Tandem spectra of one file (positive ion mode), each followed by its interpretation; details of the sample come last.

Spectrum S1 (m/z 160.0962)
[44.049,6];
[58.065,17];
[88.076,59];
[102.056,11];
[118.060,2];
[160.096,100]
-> [M+H]+ of C7H13NO3, probably Betonicine, C[N+]1(C)CC(O)CC1C(=O)[O-]. (p = 0.85). Eluted at 1177 s.
Structure candidates, most likely first: Betonicine, C[N+]1(C)CC(O)CC1C(=O)[O-] as [M+H]+: 85% | 4-methyl-1,4-oxazepane-6-carboxylic acid, CN1CCOCC(C(=O)O)C1 as [M+H]+: 5% | 4-hydroxy-1,1-dimethyl-3-pyrrolidin-1-iumcarboxylic acid, C[N+]1(C)CC(O)C(C(=O)O)C1 as [M]+: 4% | none of these: 6%
Peaks: 44.049 C2H6N+ | 58.065 C3H8N+ dimethyliminium | 88.076 C4H10NO+ (loss of C3H4O2) | 102.056 C4H8NO2+ (loss of C3H6O) | 160.096 precursor

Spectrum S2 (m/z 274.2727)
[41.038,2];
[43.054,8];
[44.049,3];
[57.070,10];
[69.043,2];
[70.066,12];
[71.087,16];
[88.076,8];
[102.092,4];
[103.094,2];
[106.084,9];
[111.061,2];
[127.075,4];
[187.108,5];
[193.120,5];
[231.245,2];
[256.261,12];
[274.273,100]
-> The ion is C16H36NO2+. Eluted at 1179 s.

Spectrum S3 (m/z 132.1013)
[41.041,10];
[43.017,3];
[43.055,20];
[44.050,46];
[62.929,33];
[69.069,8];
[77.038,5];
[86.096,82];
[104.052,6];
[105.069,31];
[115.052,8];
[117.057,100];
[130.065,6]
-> [M+H]+ of C6H13NO2; probably Leucine, CC(C)CC(N)C(=O)O or a near isomer. Eluted at 1180 s.

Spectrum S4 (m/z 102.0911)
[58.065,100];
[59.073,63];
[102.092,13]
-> [M]+ of C5H12NO; probably Glycine betaine aldehyde, C[N+](C)(C)CC=O or a near isomer. (p = 0.81). Eluted at 1187 s.
Structure candidates for C5H12NO [M]+, most likely first: Glycine betaine aldehyde, C[N+](C)(C)CC=O: 46% | none of these: 54%
Peaks: 58.065 C3H8N+ (loss of C2H4O) | 102.092 precursor

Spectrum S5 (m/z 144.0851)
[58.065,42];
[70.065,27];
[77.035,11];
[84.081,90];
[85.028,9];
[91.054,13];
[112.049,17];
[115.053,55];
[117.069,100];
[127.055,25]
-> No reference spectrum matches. No formula scored well. By mass alone: 84.081 C5H10N+, 70.065 C4H8N+, 58.065 C3H8N+. Commonly read as 84.081 (lysine or pipecolate immonium), 70.065 (proline immonium), though other structures fit. Eluted at 1193 s.

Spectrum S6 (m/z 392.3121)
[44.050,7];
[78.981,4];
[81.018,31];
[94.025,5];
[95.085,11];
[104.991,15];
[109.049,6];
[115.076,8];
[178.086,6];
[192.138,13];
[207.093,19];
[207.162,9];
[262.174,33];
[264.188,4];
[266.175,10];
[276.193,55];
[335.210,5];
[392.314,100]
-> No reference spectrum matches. No formula scored well. By mass alone: 115.076 C6H11O2+, 109.049 C3H9O4+, 95.085 C7H11+, 44.050 C2H6N+. Eluted at 1216 s.

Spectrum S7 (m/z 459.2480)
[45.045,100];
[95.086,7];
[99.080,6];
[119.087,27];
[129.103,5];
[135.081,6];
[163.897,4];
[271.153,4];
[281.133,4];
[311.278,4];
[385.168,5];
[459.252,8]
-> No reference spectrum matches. No formula scored well. By mass alone: 135.081 C9H11O+, 129.103 C6H13N2O+, 95.086 C7H11+. Eluted at 1224 s.

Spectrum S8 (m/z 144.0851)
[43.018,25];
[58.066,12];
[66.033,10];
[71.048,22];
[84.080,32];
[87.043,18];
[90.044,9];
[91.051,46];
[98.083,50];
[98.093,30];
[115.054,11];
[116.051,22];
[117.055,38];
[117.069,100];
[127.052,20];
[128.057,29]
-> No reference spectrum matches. No formula scored well. By mass alone: 84.080 C5H10N+, 58.066 C3H8N+. Commonly read as 84.080 (lysine or pipecolate immonium), though other structures fit. Eluted at 1226 s.

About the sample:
Organism: Homo sapiens
Instrument: 6545 Q-TOF LC/MS
Study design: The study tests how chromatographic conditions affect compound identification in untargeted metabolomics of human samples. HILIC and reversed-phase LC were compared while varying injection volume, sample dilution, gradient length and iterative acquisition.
Run details: dose: 12 uL injection
Data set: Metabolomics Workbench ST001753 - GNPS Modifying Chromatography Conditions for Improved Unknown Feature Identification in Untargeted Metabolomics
